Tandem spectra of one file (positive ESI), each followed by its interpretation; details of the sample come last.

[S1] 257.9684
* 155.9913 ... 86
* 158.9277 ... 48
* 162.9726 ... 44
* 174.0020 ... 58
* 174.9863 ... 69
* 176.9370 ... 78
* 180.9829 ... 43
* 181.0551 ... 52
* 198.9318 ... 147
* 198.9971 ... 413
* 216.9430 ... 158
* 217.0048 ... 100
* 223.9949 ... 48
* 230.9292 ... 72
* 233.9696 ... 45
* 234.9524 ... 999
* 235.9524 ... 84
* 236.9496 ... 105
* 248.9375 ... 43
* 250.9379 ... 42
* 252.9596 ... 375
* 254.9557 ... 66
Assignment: Reads as inorganic or metal-containing ion. RT 0.1 min.

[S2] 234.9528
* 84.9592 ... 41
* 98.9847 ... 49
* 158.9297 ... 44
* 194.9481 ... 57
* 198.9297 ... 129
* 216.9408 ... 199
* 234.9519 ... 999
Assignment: Reads as inorganic or metal-containing ion. RT 0.8 min.

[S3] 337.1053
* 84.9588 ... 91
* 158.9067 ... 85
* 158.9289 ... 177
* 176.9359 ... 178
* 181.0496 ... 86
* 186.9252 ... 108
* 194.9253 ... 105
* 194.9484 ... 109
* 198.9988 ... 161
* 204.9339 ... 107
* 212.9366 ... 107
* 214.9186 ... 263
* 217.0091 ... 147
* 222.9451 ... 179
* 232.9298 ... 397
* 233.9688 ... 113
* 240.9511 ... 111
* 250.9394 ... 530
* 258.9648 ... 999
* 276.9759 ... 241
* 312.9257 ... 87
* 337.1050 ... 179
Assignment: Best ion formula, uncertain: C18H18NaO5+. This ion alone may not settle the call. Some main peaks are unassigned, so the spectrum may be mixed. RT 0.6 min.

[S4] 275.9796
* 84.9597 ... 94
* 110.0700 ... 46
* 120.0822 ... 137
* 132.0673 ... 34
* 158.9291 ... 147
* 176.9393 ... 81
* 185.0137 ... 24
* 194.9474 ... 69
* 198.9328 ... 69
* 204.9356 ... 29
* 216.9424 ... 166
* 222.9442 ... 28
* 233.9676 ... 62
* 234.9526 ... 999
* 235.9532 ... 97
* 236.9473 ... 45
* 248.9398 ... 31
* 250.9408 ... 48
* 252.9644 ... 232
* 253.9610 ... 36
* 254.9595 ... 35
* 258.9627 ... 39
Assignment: Reads as inorganic or metal-containing ion. RT 0.8 min.

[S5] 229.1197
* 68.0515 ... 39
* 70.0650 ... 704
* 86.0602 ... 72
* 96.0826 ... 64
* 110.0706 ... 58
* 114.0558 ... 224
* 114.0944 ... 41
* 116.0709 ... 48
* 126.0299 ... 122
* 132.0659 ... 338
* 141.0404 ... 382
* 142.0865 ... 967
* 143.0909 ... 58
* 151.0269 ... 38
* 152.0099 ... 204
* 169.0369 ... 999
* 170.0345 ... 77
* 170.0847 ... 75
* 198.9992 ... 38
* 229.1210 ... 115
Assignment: Likely formula C10H16N2O4 ([M+H]+, ion C10H17N2O4+). RT 0.3 min.
Annotated peaks: 229.1210 = precursor | 142.0865 = C7H12NO2+ loss of C3H5NO2 | 132.0659 = C5H10NO3+ loss of C5H7NO | 116.0709 = C5H10NO2+ loss of C5H7NO2 | 114.0558 = C5H8NO2+ loss of C5H9NO2 | 96.0826 = C6H10N+ loss of C4H7NO4 | 86.0602 = C4H8NO+ loss of C6H9NO3 | 70.0650 = C4H8N+ loss of C6H9NO4

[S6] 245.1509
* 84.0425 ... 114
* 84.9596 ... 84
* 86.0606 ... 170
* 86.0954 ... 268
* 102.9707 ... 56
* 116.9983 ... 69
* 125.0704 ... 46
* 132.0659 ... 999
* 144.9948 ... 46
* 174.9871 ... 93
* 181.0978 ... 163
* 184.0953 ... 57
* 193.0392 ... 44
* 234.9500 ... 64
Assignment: Tentatively CC(C)CC(N)C(=O)N1CC(O)CC1C(=O)O or a related isomer (C11H20N2O4, [M+H]+). Likely class: Carboxylic acids and derivatives. RT 0.5 min.
Possible structures for C11H20N2O4 [M+H]+ (probability): CC(C)CC(N)C(=O)N1CC(O)CC1C(=O)O (0.66) | isoleucyl-hydroxyproline, CCC(C)C(N)C(=O)N1CC(O)CC1C(=O)O (0.13) | other (0.21)
Annotated peaks: 184.0953 = C9H14NO3+ loss of C2H7NO | 181.0978 = C9H13N2O2+ loss of C2H8O2 | 132.0659 = C5H10NO3+ loss of C6H11NO | 125.0704 = C6H9N2O+ loss of C5H12O3 | 86.0954 = C5H12N+ loss of C6H9NO4 | 86.0606 = C4H8NO+ loss of C7H13NO3

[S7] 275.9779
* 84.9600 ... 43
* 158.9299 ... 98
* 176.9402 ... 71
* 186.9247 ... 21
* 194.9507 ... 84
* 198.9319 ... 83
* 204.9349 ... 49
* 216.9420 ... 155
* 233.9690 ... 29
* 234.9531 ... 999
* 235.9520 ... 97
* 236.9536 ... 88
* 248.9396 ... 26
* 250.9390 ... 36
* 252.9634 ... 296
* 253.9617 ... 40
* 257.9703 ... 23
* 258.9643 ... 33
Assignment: Reads as inorganic or metal-containing ion. RT 0.1 min.

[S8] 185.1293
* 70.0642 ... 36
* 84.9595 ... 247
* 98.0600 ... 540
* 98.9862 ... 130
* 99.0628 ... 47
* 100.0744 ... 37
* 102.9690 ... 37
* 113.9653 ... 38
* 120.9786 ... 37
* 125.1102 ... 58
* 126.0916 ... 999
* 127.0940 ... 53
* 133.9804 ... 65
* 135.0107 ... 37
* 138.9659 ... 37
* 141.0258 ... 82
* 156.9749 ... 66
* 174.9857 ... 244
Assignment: [M+H]+ of C9H16N2O2, probably N-[3-(2-oxopyrrolidin-1-yl)propyl]acetamide, CC(=O)NCCCN1CCCC1=O. RT 0.6 min.
Possible structures for C9H16N2O2 [M+H]+ (probability): N-[3-(2-oxopyrrolidin-1-yl)propyl]acetamide, CC(=O)NCCCN1CCCC1=O (0.73) | other (0.27)
Annotated peaks: 126.0916 = C7H12NO+ from *CCCN1CCCC1=O | 98.0600 = C5H8NO+ loss of C4H9NO

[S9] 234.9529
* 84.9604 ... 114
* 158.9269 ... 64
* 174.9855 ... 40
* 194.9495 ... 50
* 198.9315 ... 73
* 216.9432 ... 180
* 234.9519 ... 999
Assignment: Reads as inorganic or metal-containing ion. RT 0.1 min.

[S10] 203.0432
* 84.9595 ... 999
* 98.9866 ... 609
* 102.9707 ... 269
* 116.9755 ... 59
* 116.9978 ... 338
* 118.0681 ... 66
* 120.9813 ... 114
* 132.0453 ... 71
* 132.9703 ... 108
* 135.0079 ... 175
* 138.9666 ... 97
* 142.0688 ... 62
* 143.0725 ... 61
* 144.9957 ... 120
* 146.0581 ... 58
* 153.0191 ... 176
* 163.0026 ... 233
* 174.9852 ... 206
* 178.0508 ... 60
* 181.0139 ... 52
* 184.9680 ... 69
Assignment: Reads as calcium adduct ion (CaC4H11N4O3+). RT 1.1 min.

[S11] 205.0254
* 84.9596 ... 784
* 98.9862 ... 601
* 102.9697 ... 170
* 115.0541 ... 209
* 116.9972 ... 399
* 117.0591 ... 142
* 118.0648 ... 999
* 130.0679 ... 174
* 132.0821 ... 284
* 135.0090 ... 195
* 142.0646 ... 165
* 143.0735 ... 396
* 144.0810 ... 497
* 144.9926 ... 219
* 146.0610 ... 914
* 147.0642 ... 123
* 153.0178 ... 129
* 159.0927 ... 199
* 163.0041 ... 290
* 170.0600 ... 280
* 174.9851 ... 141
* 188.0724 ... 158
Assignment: Reads as calcium adduct ion (CaC5H11NO5+). RT 0.9 min.

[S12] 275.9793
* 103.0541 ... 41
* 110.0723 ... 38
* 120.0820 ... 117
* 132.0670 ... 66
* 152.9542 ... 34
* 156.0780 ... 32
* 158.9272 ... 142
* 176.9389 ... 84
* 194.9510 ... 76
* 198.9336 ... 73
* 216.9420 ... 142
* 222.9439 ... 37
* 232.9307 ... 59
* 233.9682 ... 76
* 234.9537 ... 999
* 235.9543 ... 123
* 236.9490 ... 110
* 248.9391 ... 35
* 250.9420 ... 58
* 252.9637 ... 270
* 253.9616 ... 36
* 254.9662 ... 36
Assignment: Reads as inorganic or metal-containing ion. RT 0.8 min.

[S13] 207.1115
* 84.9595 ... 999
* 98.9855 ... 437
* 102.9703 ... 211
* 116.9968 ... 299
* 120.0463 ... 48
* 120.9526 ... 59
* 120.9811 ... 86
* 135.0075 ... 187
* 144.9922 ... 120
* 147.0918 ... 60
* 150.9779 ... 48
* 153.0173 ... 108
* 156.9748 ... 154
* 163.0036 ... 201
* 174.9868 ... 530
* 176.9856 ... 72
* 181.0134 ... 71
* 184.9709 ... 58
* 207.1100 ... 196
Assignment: The ion is C9H16N2NaO2+. This ion alone may not settle the call. Some main peaks are unassigned, so the spectrum may be mixed. RT 0.6 min.

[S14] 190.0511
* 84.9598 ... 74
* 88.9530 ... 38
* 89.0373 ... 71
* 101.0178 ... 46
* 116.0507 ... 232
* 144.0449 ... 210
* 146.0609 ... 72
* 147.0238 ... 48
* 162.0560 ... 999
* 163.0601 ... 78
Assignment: [M+H]+ of C10H7NO3, probably Kynurenic acid, O=C(O)c1cc(=O)c2ccccc2[nH]1. RT 1.2 min.
Possible structures for C10H7NO3 [M+H]+ (probability): Kynurenic acid, O=C(O)c1cc(=O)c2ccccc2[nH]1 (0.78) | 8-hydroxy-2-quinolinecarboxylic acid, O=C(O)c1ccc2cccc(O)c2n1 (0.05) | other (0.17)
Annotated peaks: 162.0560 = C9H8NO2+ loss of CO | 146.0609 = C9H8NO+ loss of CO2 | 144.0449 = C9H6NO+ loss of CH2O2 | 116.0507 = C8H6N+ loss of C2H2O3 | 89.0373 = C7H5+ loss of C3H3NO3

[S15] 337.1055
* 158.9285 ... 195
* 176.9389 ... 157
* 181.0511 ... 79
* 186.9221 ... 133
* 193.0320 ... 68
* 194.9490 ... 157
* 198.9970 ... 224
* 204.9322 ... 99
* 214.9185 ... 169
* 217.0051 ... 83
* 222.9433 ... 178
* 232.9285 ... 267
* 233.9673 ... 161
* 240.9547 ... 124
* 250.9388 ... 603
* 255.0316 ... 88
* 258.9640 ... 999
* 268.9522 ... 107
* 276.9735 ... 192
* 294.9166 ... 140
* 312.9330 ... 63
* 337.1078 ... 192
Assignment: The ion is C18H18NaO5+. This ion alone may not settle the call. Some main peaks are unassigned, so the spectrum may be mixed. RT 1.1 min.

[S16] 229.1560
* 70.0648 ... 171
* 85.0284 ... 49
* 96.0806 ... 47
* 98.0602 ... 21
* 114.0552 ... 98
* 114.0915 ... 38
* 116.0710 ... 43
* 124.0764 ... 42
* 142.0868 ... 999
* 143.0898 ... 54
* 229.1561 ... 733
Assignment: [M]+ of C11H21N2O3; best candidate, uncertain: Tmap, CC(C(=O)N1CCCC1C(=O)[O-])[N+](C)(C)C. RT 0.4 min.
Possible structures (probability): Tmap, CC(C(=O)N1CCCC1C(=O)[O-])[N+](C)(C)C as [M]+ (0.68) | C[N+](C)(C)CCC(=O)N1CCCC1C(=O)O as [M]+ (in silico) (0.03) | other (0.29)
Annotated peaks: 229.1561 = precursor | 142.0868 = C7H12NO2+ loss of C4H9NO | 124.0764 = C7H10NO+ loss of C4H11NO2 | 116.0710 = C5H10NO2+ loss of C6H11NO | 114.0552 = C5H8NO2+ loss of C6H13NO | 96.0806 = C6H10N+ loss of C5H11NO3 | 85.0284 = C4H5O2+ loss of C7H16N2O | 70.0648 = C4H8N+ loss of C7H13NO3

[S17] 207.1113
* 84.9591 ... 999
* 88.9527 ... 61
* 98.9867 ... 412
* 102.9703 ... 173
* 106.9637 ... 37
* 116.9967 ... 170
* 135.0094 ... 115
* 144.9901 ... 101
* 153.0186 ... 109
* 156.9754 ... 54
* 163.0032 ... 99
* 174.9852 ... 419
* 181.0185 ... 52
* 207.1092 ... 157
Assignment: The ion is C9H16N2NaO2+. This ion alone may not settle the call. Some main peaks are unassigned, so the spectrum may be mixed. RT 0.6 min.

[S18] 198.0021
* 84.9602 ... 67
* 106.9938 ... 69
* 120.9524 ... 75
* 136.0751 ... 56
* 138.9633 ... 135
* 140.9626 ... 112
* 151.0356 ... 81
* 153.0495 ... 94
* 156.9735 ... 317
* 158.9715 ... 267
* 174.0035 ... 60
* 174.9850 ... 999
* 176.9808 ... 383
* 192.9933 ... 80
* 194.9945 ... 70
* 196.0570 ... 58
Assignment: Reads as inorganic or metal-containing ion. RT 1.1 min.

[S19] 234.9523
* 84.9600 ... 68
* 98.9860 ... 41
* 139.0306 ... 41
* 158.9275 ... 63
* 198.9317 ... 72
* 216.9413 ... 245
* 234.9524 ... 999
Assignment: Reads as inorganic or metal-containing ion. RT 0.9 min.

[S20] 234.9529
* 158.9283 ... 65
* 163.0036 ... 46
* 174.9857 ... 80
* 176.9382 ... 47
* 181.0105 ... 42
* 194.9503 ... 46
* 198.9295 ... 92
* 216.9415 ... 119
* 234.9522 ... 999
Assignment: Reads as inorganic or metal-containing ion. RT 1.2 min.

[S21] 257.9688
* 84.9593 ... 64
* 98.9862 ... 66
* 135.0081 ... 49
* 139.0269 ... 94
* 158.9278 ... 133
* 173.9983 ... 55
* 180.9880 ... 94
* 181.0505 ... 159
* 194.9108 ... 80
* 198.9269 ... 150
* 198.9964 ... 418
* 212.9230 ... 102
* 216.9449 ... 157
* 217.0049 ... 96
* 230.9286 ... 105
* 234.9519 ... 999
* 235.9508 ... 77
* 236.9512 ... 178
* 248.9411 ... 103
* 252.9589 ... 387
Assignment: Reads as inorganic or metal-containing ion. RT 1.2 min.

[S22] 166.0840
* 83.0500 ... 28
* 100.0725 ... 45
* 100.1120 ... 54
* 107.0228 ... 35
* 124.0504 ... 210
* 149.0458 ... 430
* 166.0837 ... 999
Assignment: Reads as siloxane background ion. RT 0.3 min.

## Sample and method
Source: Homo sapiens
MS platform: impact
Study design: Untargeted LC-MS/MS metabolomics of human urine and stool samples from people with type 1 diabetes and non-diabetic controls, with normal or overweight status. The design supports comparing disease groups and body-weight groups.
Material: Urine
Clinical group: type 1 diabetes
Method: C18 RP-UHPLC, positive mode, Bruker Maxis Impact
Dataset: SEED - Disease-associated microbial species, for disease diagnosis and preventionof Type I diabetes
Tags: SEED Grants, GNPS, Metabolomics, Type 1 Diabetes
